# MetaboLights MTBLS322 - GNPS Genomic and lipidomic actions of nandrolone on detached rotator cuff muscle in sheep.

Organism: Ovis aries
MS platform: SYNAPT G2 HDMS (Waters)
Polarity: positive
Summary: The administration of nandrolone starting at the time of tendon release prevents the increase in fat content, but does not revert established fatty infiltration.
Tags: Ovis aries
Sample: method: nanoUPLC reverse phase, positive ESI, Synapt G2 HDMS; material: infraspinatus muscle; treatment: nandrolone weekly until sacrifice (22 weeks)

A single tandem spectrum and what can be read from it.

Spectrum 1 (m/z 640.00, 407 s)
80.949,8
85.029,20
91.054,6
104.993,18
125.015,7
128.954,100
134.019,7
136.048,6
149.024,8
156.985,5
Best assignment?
Reads as inorganic or metal-containing ion. This scan alone may not settle the call.
